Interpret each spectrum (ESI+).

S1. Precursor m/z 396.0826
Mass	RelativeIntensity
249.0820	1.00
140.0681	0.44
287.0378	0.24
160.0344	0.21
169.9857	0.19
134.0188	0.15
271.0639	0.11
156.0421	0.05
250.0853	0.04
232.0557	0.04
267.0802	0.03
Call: No annotation. Elutes at 0.8 min.

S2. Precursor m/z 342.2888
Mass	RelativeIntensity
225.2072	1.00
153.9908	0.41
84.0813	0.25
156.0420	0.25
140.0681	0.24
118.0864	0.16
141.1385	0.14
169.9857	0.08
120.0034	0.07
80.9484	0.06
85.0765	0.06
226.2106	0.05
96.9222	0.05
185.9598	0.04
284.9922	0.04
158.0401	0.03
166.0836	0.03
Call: Low-mass fragments fit 118.0864 C5H12NO2+, 85.0765 C4H9N2+, 84.0813 C5H10N+. Elutes at 0.7 min.

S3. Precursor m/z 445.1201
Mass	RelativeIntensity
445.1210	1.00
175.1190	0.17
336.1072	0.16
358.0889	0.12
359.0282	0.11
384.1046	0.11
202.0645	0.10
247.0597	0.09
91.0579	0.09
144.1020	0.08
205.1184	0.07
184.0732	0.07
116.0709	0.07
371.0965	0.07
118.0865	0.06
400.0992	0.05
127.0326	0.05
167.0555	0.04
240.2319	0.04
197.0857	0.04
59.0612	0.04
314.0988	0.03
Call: Mass differences fit CH3NO to 400.0992. Low-mass fragments fit 144.1020 C7H14NO2+, 118.0865 C5H12NO2+, 116.0709 C5H10NO2+. Elutes at 0.9 min.

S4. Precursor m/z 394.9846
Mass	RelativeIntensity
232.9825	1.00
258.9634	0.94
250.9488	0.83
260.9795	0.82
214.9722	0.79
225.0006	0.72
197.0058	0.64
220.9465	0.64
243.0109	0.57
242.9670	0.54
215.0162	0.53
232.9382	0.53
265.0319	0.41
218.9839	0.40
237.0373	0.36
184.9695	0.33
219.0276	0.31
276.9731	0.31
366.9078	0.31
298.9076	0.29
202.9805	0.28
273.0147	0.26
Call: Likely inorganic or metal-containing ion. Elutes at 0.6 min.

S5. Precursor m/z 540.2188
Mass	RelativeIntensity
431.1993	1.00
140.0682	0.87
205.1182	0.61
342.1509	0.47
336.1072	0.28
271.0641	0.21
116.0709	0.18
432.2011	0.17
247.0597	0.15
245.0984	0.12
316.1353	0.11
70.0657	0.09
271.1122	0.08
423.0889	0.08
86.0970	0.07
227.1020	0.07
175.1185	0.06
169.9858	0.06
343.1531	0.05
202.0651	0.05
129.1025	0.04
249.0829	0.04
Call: Low-mass fragments fit 116.0709 C5H10NO2+, 86.0970 C5H12N+, 70.0657 C4H8N+. Elutes at 0.8 min.

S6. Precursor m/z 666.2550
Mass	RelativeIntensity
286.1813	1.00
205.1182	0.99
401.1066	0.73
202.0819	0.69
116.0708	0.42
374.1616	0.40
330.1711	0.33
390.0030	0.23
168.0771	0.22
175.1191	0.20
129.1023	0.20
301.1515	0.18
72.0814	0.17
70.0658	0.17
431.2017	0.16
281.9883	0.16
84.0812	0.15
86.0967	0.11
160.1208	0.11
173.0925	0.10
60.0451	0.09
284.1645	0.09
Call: Low-mass fragments fit 173.0925 C7H13N2O3+, 168.0771 C7H10N3O2+, 129.1023 C6H13N2O+, 116.0708 C5H10NO2+, 86.0967 C5H12N+, 84.0812 C5H10N+, 72.0814 C4H10N+, 70.0658 C4H8N+. Elutes at 0.9 min.

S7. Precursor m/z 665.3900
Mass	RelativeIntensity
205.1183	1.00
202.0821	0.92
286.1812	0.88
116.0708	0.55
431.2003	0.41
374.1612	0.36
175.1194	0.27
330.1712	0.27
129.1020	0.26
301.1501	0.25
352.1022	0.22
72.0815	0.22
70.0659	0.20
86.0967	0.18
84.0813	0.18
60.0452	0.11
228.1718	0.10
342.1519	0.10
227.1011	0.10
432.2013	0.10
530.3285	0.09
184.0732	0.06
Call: Low-mass fragments fit 116.0708 C5H10NO2+, 86.0967 C5H12N+, 84.0813 C5H10N+, 72.0815 C4H10N+, 70.0659 C4H8N+. Elutes at 0.9 min.

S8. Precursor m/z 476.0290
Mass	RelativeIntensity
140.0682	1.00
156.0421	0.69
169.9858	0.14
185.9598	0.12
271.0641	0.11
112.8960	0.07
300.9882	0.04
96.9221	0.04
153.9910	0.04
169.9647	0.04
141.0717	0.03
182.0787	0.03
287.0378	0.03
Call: Ranked ion formulas (unconfirmed): C15H19NNaO11S2+ 0.29. Elutes at 0.7 min.

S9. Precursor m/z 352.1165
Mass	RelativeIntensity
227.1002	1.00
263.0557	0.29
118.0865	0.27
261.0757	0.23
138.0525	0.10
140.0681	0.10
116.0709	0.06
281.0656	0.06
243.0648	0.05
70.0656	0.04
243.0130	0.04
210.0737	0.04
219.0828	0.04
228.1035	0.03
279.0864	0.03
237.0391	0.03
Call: Low-mass fragments fit 118.0865 C5H12NO2+, 116.0709 C5H10NO2+. Elutes at 0.8 min.

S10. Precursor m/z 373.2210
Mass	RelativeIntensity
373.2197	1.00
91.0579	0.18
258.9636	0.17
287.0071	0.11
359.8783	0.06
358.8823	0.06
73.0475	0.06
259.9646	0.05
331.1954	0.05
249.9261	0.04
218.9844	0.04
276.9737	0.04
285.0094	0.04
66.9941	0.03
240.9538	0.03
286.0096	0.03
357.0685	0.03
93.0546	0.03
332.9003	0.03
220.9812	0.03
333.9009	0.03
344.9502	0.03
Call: Low-mass fragments fit 93.0546 C3H9O3+. Elutes at 0.6 min.

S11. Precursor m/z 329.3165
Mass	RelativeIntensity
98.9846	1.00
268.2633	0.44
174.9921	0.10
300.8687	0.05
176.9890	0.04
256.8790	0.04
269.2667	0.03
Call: Ion C19H41N2O2+, likely [M+H]+ of C19H40N2O2; structure open. Some main peaks are unassigned, so the spectrum may be mixed. Elutes at 0.1 min.

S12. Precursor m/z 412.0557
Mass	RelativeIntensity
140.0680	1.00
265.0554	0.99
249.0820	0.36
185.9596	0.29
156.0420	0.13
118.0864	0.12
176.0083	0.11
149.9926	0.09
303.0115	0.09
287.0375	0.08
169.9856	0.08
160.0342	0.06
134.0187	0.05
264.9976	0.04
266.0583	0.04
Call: Low-mass fragments fit 118.0864 C5H12NO2+. Elutes at 0.8 min.

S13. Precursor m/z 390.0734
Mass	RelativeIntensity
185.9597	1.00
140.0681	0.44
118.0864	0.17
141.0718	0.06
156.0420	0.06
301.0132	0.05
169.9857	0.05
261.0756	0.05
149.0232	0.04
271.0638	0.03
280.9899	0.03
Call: Ranked ion formulas (unconfirmed): C15H15F3N3O4S+ 0.87. Top candidate: [M+H]+ of C15H14F3N3O4S. Under C15H15F3N3O4S+: assigned ions: 261.0756 C12H15F2O2S+, 140.0681 C5H9F3N+, 118.0864 C5H12NO2+. Elutes at 0.8 min.

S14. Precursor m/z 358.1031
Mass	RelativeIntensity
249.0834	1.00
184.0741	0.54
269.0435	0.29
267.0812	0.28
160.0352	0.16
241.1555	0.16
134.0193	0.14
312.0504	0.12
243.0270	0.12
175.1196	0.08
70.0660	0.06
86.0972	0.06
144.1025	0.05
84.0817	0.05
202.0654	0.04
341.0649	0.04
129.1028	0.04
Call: Low-mass fragments fit 144.1025 C7H14NO2+, 86.0972 C5H12N+. Elutes at 0.9 min.

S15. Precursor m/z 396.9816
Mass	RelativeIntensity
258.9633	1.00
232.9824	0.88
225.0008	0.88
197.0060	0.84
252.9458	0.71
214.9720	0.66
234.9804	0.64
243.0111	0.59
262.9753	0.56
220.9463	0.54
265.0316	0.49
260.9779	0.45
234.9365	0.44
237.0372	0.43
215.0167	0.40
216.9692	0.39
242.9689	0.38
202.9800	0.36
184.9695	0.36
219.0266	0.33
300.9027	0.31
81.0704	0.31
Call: Likely inorganic or metal-containing ion. Elutes at 0.6 min.

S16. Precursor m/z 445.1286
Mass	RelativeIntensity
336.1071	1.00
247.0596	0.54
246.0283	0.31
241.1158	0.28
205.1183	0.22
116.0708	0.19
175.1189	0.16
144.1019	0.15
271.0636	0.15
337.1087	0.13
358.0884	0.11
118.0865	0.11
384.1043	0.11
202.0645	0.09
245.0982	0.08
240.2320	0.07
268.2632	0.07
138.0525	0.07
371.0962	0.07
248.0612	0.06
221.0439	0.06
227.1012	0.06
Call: Low-mass fragments fit 144.1019 C7H14NO2+, 118.0865 C5H12NO2+, 116.0708 C5H10NO2+. Elutes at 0.8 min.

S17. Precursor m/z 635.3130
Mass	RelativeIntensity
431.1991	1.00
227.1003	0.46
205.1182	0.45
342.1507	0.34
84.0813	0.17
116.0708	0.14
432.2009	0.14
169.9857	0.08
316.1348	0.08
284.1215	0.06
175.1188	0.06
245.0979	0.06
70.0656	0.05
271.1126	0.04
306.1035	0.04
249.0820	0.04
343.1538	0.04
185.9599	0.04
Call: Low-mass fragments fit 116.0708 C5H10NO2+, 84.0813 C5H10N+. Elutes at 0.9 min.

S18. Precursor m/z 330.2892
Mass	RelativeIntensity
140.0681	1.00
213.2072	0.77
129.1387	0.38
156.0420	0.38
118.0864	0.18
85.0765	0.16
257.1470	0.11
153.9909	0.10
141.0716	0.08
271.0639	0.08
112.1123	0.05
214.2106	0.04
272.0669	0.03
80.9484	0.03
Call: Low-mass fragments fit 129.1387 C7H17N2+, 118.0864 C5H12NO2+, 112.1123 C7H14N+, 85.0765 C4H9N2+. Elutes at 0.8 min.

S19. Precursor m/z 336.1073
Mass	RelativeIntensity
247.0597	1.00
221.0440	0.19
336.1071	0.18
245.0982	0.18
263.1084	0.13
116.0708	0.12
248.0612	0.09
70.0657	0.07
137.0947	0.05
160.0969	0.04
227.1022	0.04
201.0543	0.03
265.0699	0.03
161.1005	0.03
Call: Low-mass fragments fit 116.0708 C5H10NO2+, 70.0657 C4H8N+. Elutes at 0.9 min.

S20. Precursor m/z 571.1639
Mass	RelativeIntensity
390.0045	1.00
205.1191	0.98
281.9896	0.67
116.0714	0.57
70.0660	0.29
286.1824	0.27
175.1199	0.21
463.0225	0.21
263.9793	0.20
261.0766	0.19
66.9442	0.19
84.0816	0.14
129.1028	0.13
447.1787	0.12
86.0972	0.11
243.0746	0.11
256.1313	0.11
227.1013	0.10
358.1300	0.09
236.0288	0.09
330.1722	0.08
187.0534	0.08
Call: Low-mass fragments fit 129.1028 C6H13N2O+, 116.0714 C5H10NO2+, 86.0972 C5H12N+. Elutes at 0.9 min.

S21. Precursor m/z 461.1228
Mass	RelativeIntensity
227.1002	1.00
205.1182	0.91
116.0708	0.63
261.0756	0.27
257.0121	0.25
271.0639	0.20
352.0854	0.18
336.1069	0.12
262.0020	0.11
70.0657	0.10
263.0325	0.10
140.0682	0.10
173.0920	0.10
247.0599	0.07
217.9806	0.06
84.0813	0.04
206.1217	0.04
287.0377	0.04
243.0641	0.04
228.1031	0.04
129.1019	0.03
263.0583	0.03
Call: Ranked ion formulas (unconfirmed): C18H25N2O10S+ 0.13. Low-mass fragments fit 173.0920 C7H13N2O3+, 116.0708 C5H10NO2+, 70.0657 C4H8N+. Elutes at 0.8 min.

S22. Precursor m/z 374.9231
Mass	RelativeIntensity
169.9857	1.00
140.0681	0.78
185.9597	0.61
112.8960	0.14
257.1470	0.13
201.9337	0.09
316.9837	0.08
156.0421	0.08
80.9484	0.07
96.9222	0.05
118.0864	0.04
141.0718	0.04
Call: Likely inorganic or metal-containing ion. Elutes at 0.7 min.

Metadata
Species: Bathymodiolus childressi
MS platform: Q Exactive
Preparation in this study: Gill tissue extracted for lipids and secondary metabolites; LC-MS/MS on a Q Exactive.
Sample metadata: material: gill tissue
Project: Bathymodiolus comp
Keywords: metabolomics
Repository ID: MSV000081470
